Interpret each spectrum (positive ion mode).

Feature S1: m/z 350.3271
151.0967 100 C6H15O4+
89.0599 81
85.1014 23 C6H13+
133.0860 17
333.3019 9
107.0704 6 C4H11O3+
117.0545 3
[M+NH4]+ of C19H40O4; a weak lead is 2-[2-(2-tridecoxyethoxy)ethoxy]ethanol, CCCCCCCCCCCCCOCCOCCOCCO or something close to it. Likely class: Organooxygen compounds. (p = 0.58). Eluted at 11.0 min.
Candidates for C19H40O4 [M+NH4]+, with the chance of each: 0.58 2-[2-(2-tridecoxyethoxy)ethoxy]ethanol, CCCCCCCCCCCCCOCCOCCOCCO | 0.42 something else

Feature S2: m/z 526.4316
89.0599 100
133.0861 82
327.2015 28 C14H31O8+
85.1014 22 C6H13+
177.1124 20
509.4076 13
107.0858 12 C8H11+
95.0856 12 C7H11+
81.0701 12 C6H9+
133.1008 11 C10H13+
93.0700 10 C7H9+
109.1015 10 C8H13+
119.0856 9 C9H11+
171.1379 9 C10H19O2+
105.0698 8 C8H9+
83.0858 8 C6H11+
135.1169 7 C10H15+
123.0806 7 C8H11O+
85.0652 7 C5H9O+
121.1012 7 C9H13+
123.1171 7 C9H15+
159.1168 6 C12H15+
109.0650 6 C7H9O+
145.1010 6 C11H13+
117.0910 6 C6H13O2+
87.0442 6 C4H7O2+
137.0960 6 C9H13O+
283.1747 6 C12H27O7+
Likely formula C27H56O8 ([M+NH4]+, ion C27H60NO8+). Likely class: Organooxygen compounds. This scan alone may not settle the call. (p = 0.86). Eluted at 11.0 min.
Candidates for C27H56O8 [M+NH4]+, with the chance of each: 0.10 CCCCCCCCCCOCCOCCOCCOCCOCCOCCOCCOC(C)C | 0.90 something else

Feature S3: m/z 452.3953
89.0598 100
133.0860 76
239.1490 58 C10H23O6+
435.3686 49 C24H51O6+
85.1013 43 C6H13+
177.1124 16
103.0390 13 C4H7O3+
87.0442 12 C4H7O2+
117.0546 10 C5H9O3+
95.0855 9 C7H11+
111.1171 8 C8H15+
195.1230 8 C8H19O5+
109.1013 7 C8H13+
83.0859 7 C6H11+
171.1378 7 C10H19O2+
195.0417 7
107.0857 7 C8H11+
121.1009 7 C9H13+
207.1217 6
81.0701 6 C6H9+
151.0966 6 C6H15O4+
103.0756 6 C5H11O2+
131.0705 5 C6H11O3+
131.1069 5 C7H15O2+
105.0700 5 C8H9+
97.1013 5 C7H13+
151.1120 5 C10H15O+
135.1166 5 C10H15+
[M+NH4]+ of C24H50O6; a weak lead is CCCCCCCCCCCCCCOCCOCCOCCOCCOCCO or something close to it. Likely class: Organooxygen compounds. (p = 0.52). Eluted at 11.0 min.
Candidates for C24H50O6 [M+NH4]+, with the chance of each: 0.22 CCCCCCCCCCCCCCOCCOCCOCCOCCOCCO | 0.78 something else

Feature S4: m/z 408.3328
103.0755 100 C5H11O2+
111.1169 73 C8H15+
89.0598 64
195.1227 55 C8H19O5+
133.0860 31
85.1014 30 C6H13+
391.3423 29
87.0443 22 C4H7O2+
199.1692 21 C12H23O2+
117.0547 16 C5H9O3+
149.0236 16
175.0754 14
141.1273 12 C9H17O+
177.1129 8
150.0270 8
83.0858 7 C6H11+
163.0970 6 C7H15O4+
103.0393 6 C4H7O3+
133.1016 6 C10H13+
109.1014 6 C8H13+
151.0966 6 C6H15O4+
81.0702 6 C6H9+
123.1170 5 C9H15+
115.0755 5 C6H11O2+
93.0701 5 C7H9+
95.0857 4 C7H11+
101.0963 4 C6H13O+
107.0858 4
Likely formula C21H42O6 ([M+NH4]+, ion C21H46NO6+). (p = 0.71). Eluted at 11.1 min.

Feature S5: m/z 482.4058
89.0599 100
133.0860 64
283.1754 48 C12H27O7+
177.1124 21
85.1013 12 C6H13+
465.3780 8 C25H53O7+
107.0854 5 C8H11+
95.0857 5 C7H11+
109.1014 4
105.0701 4
195.1221 4
239.1467 4
119.0857 4
81.0701 3
93.0700 3
121.1010 3
Likely formula C25H52O7 ([M+NH4]+, ion C25H56NO7+). (p = 0.83). Eluted at 11.1 min.
Candidates for C25H52O7 [M+NH4]+, with the chance of each: 0.13 CCCCCCCCCCCCCOCCOCCOCCOCCOCCOCCO | 0.07 CCCCCCCCCCCC(C)OCCOCCOCCOCCOCCOCCO (in silico) | 0.80 something else

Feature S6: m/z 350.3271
89.0598 100
151.0966 94 C6H15O4+
133.0860 16
85.1014 13 C6H13+
107.0704 6 C4H11O3+
333.3015 5
[M+NH4]+ of C19H40O4; a weak lead is 2-[2-(2-tridecoxyethoxy)ethoxy]ethanol, CCCCCCCCCCCCCOCCOCCOCCO or something close to it. Likely class: Organooxygen compounds. (p = 0.55). Eluted at 11.1 min.
Candidates for C19H40O4 [M+NH4]+, with the chance of each: 0.55 2-[2-(2-tridecoxyethoxy)ethoxy]ethanol, CCCCCCCCCCCCCOCCOCCOCCO | 0.07 2-[2-[2-(11-methyldodecoxy)ethoxy]ethoxy]ethanol, CC(C)CCCCCCCCCCOCCOCCOCCO | 0.38 something else

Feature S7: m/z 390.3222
183.1381 100 C11H19O2+
83.0493 90 C5H7O+
191.1641 17 C10H23O3+
83.0858 13 C6H11+
95.0857 11 C7H11+
81.0701 10 C6H9+
85.0650 8 C5H9O+
141.0909 8 C8H13O2+
109.1013 8 C8H13+
319.2995 7
123.1170 7 C9H15+
115.1117 6 C7H15O+
97.1014 6 C7H13+
137.1328 5 C10H17+
111.1171 5 C8H15+
121.1014 5 C9H13+
390.3187 5 C21H44NO5+ (precursor)
101.0960 5 C6H13O+
103.0755 4 C5H11O2+
111.0804 4 C7H11O+
147.1165 4 C11H15+
139.1116 4 C9H15O+
107.0854 4 C8H11+
336.3264 4
301.2888 4
99.0804 4
113.0599 4
215.1645 3
Tentative composition C21H44NO5+. This ion alone may not settle the call. (p = 0.76). Eluted at 11.1 min.

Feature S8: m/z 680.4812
495.2661 100 C30H40O4P+
439.2036 55 C26H32O4P+
551.3289 48 C34H48O4P+
607.3915 46 C38H56O4P+
663.4543 31 C42H64O4P+
383.1412 30 C22H24O4P+
327.0780 13 C18H16O4P+
[M+NH4]+ of C42H63O4P, probably Tris(2,4-di-tert-butylphenyl)phosphate, CC(C)(C)c1ccc(OP(=O)(Oc2ccc(C(C)(C)C)cc2C(C)(C)C)Oc2ccc(C(C)(C)C)cc2C(C)(C)C)c(C(C)(C)C)c1. Likely class: Organic phosphoric acids and derivatives. (p = 0.84). Eluted at 11.2 min.
Candidates for C42H63O4P [M+NH4]+, with the chance of each: 0.84 Tris(2,4-di-tert-butylphenyl)phosphate, CC(C)(C)c1ccc(OP(=O)(Oc2ccc(C(C)(C)C)cc2C(C)(C)C)Oc2ccc(C(C)(C)C)cc2C(C)(C)C)c(C(C)(C)C)c1 | 0.16 something else

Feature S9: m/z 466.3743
117.0547 100 C5H9O3+
87.0442 62 C4H7O2+
89.0598 56
133.0860 45
171.1381 33 C10H19O2+
103.0390 31 C4H7O3+
85.1014 29 C6H13+
109.1012 20 C8H13+
267.1432 19 C11H23O7+
103.0755 19 C5H11O2+
95.0857 19 C7H11+
280.2635 19
81.0701 17 C6H9+
239.1492 16 C10H23O6+
298.2746 16
263.2360 14
245.2261 14 C18H29+
111.1171 13 C8H15+
133.1016 13 C10H13+
97.1012 13 C7H13+
161.1330 12 C12H17+
123.1168 12 C9H15+
121.1015 12 C9H13+
107.0857 12 C8H11+
127.1119 11 C8H15O+
105.0702 11 C8H9+
119.0858 11 C9H11+
386.2959 10
[M+NH4]+ of C24H48O7; a weak lead is CCCCCCCCCCCCCOCCOCCOCCOCCOCC(=O)OC or something close to it. (p = 0.51). Eluted at 11.2 min.
Candidates for C24H48O7 [M+NH4]+, with the chance of each: 0.29 CCCCCCCCCCCCCOCCOCCOCCOCCOCC(=O)OC | 0.71 something else

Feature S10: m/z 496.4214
89.0598 100
85.1014 35 C6H13+
257.2477 27 C16H33O2+
131.1068 15 C7H15O2+
177.1124 12
117.0908 11 C6H13O2+
133.0859 11
97.1013 9 C7H13+
109.1015 9 C8H13+
87.0442 7 C4H7O2+
111.1168 7 C8H15+
107.0855 7 C8H11+
479.3969 7
83.0857 6 C6H11+
95.0856 6 C7H11+
81.0701 6 C6H9+
99.1170 5 C7H15+
121.1014 5 C9H13+
93.0699 5 C7H9+
113.1327 5 C8H17+
171.1382 5 C10H19O2+
119.0855 5 C9H11+
133.1014 4 C10H13+
135.1166 4 C10H15+
301.2737 4
385.2913 4
85.0652 4
147.1171 4
[M+NH4]+ of C26H54O7; a weak lead is 3,6,9,12,15,18-Hexaoxadotriacontan-1-ol, CCCCCCCCCCCCCCOCCOCCOCCOCCOCCOCCO or something close to it. (p = 0.52). Eluted at 11.2 min.
Candidates for C26H54O7 [M+NH4]+, with the chance of each: 0.29 3,6,9,12,15,18-Hexaoxadotriacontan-1-ol, CCCCCCCCCCCCCCOCCOCCOCCOCCOCCOCCO | 0.04 CCCCCCCCCCCCOCCOCCOCCOCCOCC(C)OCC(C)O (in silico) | 0.67 something else

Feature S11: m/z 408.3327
115.1119 100 C7H15O+
89.0599 89
126.0914 79 C7H12NO+
195.1227 49 C8H19O5+
144.1020 45 C7H14NO2+
133.0861 41
85.1014 30 C6H13+
87.0444 22 C4H7O2+
159.1174 17 C12H15+
201.1490 16 C11H21O3+
109.1014 16 C8H13+
83.0860 15 C6H11+
173.1541 15 C10H21O2+
97.1015 14 C7H13+
81.0702 14 C6H9+
98.0966 14 C6H12N+
107.0706 12 C4H11O3+
229.1602 12
151.0970 12 C6H15O4+
391.3457 11
117.0914 10 C6H13O2+
133.1014 9 C10H13+
177.1127 9
219.1748 8 C15H23O+
95.0855 7 C7H11+
117.0548 7 C5H9O3+
93.0698 6 C7H9+
119.0860 6 C9H11+
Tentative composition C21H46NO6+. This scan alone may not settle the call. (p = 0.79). Eluted at 11.3 min.

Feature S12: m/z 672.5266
89.0598 100 C4H9O2+
133.0861 53 C6H13O3+
85.1013 16 C6H13+
177.1125 15 C8H17O4+
117.0912 10 C6H13O2+
87.0441 9 C4H7O2+
285.2787 7 C18H37O2+
81.0703 5 C6H9+
97.1015 5 C7H13+
95.0857 5 C7H11+
111.1171 4 C8H15+
83.0858 4 C6H11+
655.4982 4 C34H71O11+
111.0806 4 C7H11O+
672.5224 3 C34H74NO11+ (precursor)
149.0964 3
[M+NH4]+ of C34H70O11; a weak lead is CCCCCCCCCCCCCCOCCOCCOCCOCCOCCOCCOCCOCCOCCOCCO or something close to it. (p = 0.62). Eluted at 11.3 min.
Candidates for C34H70O11 [M+NH4]+, with the chance of each: 0.62 CCCCCCCCCCCCCCOCCOCCOCCOCCOCCOCCOCCOCCOCCOCCO | 0.38 something else

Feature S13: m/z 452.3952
89.0599 100
133.0860 55
435.3683 24 C24H51O6+
239.1491 20 C10H23O6+
85.1014 18 C6H13+
177.1123 11
97.1013 5 C7H13+
285.2791 4
151.0967 4 C6H15O4+
83.0858 4
111.1170 3
[M+NH4]+ of C24H50O6; a weak lead is CCCCCCCCCCCCCCOCCOCCOCCOCCOCCO or something close to it. Likely class: Organooxygen compounds. (p = 0.54). Eluted at 11.4 min.
Candidates for C24H50O6 [M+NH4]+, with the chance of each: 0.54 CCCCCCCCCCCCCCOCCOCCOCCOCCOCCO | 0.46 something else

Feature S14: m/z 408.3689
89.0599 100
133.0861 44
195.1228 42 C8H19O5+
391.3422 41 C22H47O5+
85.1014 17 C6H13+
177.1123 11
151.0967 7 C6H15O4+
408.3643 7 C22H50NO5+ (precursor)
107.0704 7 C4H11O3+
[M+NH4]+ of C22H46O5; a weak lead is 2-[2-[2-(2-tetradecoxyethoxy)ethoxy]ethoxy]ethanol, CCCCCCCCCCCCCCOCCOCCOCCOCCO or something close to it. Likely class: Organooxygen compounds. (p = 0.69). Eluted at 11.4 min.
Candidates for C22H46O5 [M+NH4]+, with the chance of each: 0.69 2-[2-[2-(2-tetradecoxyethoxy)ethoxy]ethoxy]ethanol, CCCCCCCCCCCCCCOCCOCCOCCOCCO | 0.31 something else

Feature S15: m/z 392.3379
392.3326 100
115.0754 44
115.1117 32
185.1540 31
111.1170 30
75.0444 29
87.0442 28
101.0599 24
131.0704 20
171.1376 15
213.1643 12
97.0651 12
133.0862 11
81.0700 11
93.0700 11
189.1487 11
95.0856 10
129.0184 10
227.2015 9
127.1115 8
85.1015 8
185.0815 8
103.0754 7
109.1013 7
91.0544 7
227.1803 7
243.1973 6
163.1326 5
Tentative formulas, best first: C21H46NO5+ (score 0.83, explains 96%). If C21H46NO5+: peaks explained: 213.1643 C16H21+, 189.1487 C10H21O3+, 185.1540 C11H21O2+, 171.1376 C10H19O2+, 163.1326 C8H19O3+, 131.0704 C6H11O3+, 127.1115 C8H15O+, 115.1117 C7H15O+, 115.0754 C6H11O2+, 111.1170 C8H15+, 109.1013 C8H13+, 103.0754 C5H11O2+, 101.0599 C5H9O2+, 97.0651 C6H9O+, 95.0856 C7H11+, 93.0700 C7H9+, 91.0544 C7H7+, 87.0442 C4H7O2+, 85.1015 C6H13+, 81.0700 C6H9+, 75.0444 C3H7O2+. Eluted at 11.4 min.

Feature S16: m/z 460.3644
171.1382 100 C10H19O2+
153.1276 96 C10H17O+
283.1906 82
115.0756 78 C6H11O2+
89.0599 65
135.1169 61 C10H15+
113.0599 57 C6H9O2+
363.3109 57 C20H43O5+
310.3108 55 C20H40NO+
95.0855 42 C7H11+
127.1119 42 C8H15O+
111.1171 41 C8H15+
81.0702 39 C6H9+
107.0854 38 C8H11+
109.1012 37 C8H13+
83.0858 32 C6H11+
299.2206 31
85.0650 29 C5H9O+
133.0861 27
243.1955 26 C14H27O3+
93.0702 25 C7H9+
111.0443 24 C6H7O2+
123.1169 24 C9H15+
129.0549 23 C6H9O3+
237.1859 23 C15H25O2+
315.2168 22 C17H31O5+
121.1013 22 C9H13+
97.1014 22 C7H13+
Tentative composition C25H50NO6+. (p = 0.52). Eluted at 11.5 min.

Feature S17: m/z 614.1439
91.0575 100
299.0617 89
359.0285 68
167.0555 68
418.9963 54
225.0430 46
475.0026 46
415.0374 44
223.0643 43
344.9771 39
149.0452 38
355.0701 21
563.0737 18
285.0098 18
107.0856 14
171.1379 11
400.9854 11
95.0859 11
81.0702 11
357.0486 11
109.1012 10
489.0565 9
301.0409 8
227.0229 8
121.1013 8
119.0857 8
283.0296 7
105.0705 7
Reads as siloxane background ion. (p = 0.95). Eluted at 11.5 min.

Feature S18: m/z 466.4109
89.0599 100
133.0860 67
239.1494 65 C10H23O6+
85.1015 18 C6H13+
81.0700 17 C6H9+
466.4065 16 C25H56NO6+ (precursor)
149.1327 15 C11H17+
95.0857 14 C7H11+
177.1129 12
123.1167 12 C9H15+
109.1012 11 C8H13+
119.0855 11 C9H11+
111.1169 10 C8H15+
133.1014 9 C10H13+
151.1117 9 C10H15O+
93.0699 7 C7H9+
121.1016 7 C9H13+
83.0856 7 C6H11+
91.0544 7 C7H7+
151.0969 7 C6H15O4+
153.0907 7 C9H13O2+
107.0854 7 C8H11+
287.2018 7
109.0650 6 C7H9O+
135.1172 6 C10H15+
137.1327 6 C10H17+
449.3801 5
105.0701 5 C8H9+
Likely formula C25H52O6 ([M+NH4]+, ion C25H56NO6+). Likely class: Organooxygen compounds. This scan alone may not settle the call. (p = 0.90). Eluted at 11.6 min.
Candidates for C25H52O6 [M+NH4]+, with the chance of each: 0.09 CCCCCCCCCCCCOCCOCCOCC(C)OCC(C)OCC(C)O (in silico) | 0.05 CCCCCCCCCCCCOCC(C)OCC(C)OCC(C)OCCOCCO | 0.86 something else

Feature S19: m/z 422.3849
89.0598 100
133.0860 43
195.1228 39 C8H19O5+
405.3576 32 C23H49O5+
85.1014 17 C6H13+
177.1123 12
107.0704 7 C4H11O3+
151.0966 6 C6H15O4+
97.1014 4
83.0858 3
[M+NH4]+ of C23H48O5; a weak lead is 2-[2-[2-(2-pentadecoxyethoxy)ethoxy]ethoxy]ethanol, CCCCCCCCCCCCCCCOCCOCCOCCOCCO or something close to it. Likely class: Organooxygen compounds. (p = 0.52). Eluted at 11.6 min.
Candidates for C23H48O5 [M+NH4]+, with the chance of each: 0.52 2-[2-[2-(2-pentadecoxyethoxy)ethoxy]ethoxy]ethanol, CCCCCCCCCCCCCCCOCCOCCOCCOCCO | 0.48 something else

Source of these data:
Source given for the study: environmental samples
Acquired on: Q Exactive
Preparation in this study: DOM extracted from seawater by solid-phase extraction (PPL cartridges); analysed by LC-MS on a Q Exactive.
Run details: method: Q Exactive LC-MS; extract: solid-phase extraction (PPL); setting: coral reef; material: coral reef seawater dissolved organic matter
Study: DOM - Curacao Coral Reef
